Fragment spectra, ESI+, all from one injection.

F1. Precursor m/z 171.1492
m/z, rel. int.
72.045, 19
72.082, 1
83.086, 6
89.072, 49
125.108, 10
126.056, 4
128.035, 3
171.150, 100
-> Small ions: 125.108 C7H13N2+, 89.072 C3H9N2O+, 83.086 C6H11+, 72.045 C3H6NO+. tR 7.6 min.

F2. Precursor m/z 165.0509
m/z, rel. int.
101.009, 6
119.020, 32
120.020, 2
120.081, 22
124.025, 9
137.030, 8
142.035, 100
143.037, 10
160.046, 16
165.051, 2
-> Probably not a sample metabolite as such: magnesium adduct ion, MgC6H9N2O2+. A better scan would help confirm this. tR 7.9 min.

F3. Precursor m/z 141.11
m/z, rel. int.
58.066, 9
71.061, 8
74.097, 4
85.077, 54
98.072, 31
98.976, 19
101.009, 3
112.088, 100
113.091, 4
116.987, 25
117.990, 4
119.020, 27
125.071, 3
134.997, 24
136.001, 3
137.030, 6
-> Unknown. tR 7.7 min.

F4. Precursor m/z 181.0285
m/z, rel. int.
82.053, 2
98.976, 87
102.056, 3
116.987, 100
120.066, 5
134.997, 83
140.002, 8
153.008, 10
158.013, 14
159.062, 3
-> Probably not a sample metabolite as such: calcium adduct ion, CaC6H9N2O2+. tR 7.1 min.

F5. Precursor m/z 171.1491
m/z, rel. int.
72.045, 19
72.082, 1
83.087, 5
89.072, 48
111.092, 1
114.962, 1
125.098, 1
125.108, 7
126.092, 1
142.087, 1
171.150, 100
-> Small ions: 125.108 C7H13N2+, 89.072 C3H9N2O+, 83.087 C6H11+, 72.045 C3H6NO+. tR 7.7 min.

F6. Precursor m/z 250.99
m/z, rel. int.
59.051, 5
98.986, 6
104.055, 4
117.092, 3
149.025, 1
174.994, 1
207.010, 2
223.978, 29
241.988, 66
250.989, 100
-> Likely inorganic or metal-containing ion. tR 7.2 min.

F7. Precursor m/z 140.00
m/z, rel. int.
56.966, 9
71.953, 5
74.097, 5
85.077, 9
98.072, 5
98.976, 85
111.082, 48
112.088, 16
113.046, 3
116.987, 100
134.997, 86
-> Likely inorganic or metal-containing ion. A better scan would help confirm this. tR 7.4 min.

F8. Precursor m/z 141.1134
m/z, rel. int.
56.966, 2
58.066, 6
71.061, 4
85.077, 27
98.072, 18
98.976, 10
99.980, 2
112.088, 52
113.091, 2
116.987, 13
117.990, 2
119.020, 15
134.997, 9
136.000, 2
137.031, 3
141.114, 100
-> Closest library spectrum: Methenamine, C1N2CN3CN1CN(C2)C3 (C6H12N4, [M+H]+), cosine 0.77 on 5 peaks; too weak to name it. Small ions: 85.077 C4H9N2+, 71.061 C3H7N2+. tR 7.2 min.

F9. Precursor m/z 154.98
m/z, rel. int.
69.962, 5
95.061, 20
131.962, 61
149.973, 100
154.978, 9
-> Likely inorganic or metal-containing ion. tR 7.2 min.

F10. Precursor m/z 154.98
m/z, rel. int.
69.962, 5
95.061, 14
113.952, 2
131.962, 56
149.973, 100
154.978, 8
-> Likely inorganic or metal-containing ion. tR 7.4 min.

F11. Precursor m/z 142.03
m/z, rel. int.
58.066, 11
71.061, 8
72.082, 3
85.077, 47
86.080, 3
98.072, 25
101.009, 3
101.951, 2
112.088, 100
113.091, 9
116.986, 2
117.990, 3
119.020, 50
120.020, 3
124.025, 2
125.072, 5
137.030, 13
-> No confident match or formula. tR 7.8 min.

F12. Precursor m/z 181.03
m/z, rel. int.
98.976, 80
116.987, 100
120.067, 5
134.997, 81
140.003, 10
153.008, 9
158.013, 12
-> Probably not a sample metabolite as such: calcium adduct ion, CaC9H10Na+. tR 7.4 min.

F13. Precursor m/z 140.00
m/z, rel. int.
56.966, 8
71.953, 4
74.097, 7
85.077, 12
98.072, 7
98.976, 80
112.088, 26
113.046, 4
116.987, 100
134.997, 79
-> Likely inorganic or metal-containing ion. tR 7.1 min.

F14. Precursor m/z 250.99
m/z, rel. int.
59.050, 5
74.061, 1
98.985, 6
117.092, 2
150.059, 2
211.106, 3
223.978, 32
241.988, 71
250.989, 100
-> Likely inorganic or metal-containing ion. tR 7.7 min.

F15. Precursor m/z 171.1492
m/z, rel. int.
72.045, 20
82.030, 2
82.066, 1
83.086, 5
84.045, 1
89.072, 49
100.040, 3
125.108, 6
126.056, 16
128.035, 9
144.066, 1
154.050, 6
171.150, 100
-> Small ions: 125.108 C7H13N2+, 89.072 C3H9N2O+, 83.086 C6H11+, 72.045 C3H6NO+. tR 7.2 min.

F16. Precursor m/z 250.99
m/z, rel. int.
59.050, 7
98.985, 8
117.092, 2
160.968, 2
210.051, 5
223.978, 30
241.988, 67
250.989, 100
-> Likely inorganic or metal-containing ion. tR 7.4 min.

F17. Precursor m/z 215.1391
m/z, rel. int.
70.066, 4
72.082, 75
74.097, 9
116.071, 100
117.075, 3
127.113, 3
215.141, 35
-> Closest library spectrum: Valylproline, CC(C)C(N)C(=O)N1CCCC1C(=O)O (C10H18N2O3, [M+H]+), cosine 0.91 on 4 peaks; too weak to name it. Small ions: 116.071 C5H10NO2+, 74.097 C4H12N+, 72.082 C4H10N+. tR 7.2 min.

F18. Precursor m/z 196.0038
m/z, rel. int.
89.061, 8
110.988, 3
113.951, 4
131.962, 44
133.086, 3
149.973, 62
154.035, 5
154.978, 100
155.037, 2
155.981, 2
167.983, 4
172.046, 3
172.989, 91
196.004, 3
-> Likely inorganic or metal-containing ion. tR 7.7 min.

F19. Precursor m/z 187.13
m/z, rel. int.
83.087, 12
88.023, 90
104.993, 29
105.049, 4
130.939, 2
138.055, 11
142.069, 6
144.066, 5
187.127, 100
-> Not annotated. tR 7.4 min.

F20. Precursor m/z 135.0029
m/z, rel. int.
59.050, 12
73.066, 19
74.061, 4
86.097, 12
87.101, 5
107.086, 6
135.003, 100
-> Unassigned. tR 7.5 min.

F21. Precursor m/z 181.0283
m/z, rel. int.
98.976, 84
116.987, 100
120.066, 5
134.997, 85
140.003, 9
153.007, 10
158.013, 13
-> Probably not a sample metabolite as such: calcium adduct ion, CaC6H9N2O2+. tR 7.6 min.

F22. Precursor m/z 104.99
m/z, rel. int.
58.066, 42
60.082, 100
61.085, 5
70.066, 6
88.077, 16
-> Unassigned. tR 7.7 min.

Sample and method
Sample origin: Avena barbata
Instrument: Q Exactive
Preparation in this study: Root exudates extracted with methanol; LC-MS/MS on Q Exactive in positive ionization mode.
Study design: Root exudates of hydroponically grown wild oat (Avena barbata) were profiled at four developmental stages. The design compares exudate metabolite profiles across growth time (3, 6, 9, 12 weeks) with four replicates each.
Method: positive mode, MS/MS, Q Exactive
Extract: methanol
Time: 9 weeks
Setting: hydroponic culture
Material: root exudate
Dataset: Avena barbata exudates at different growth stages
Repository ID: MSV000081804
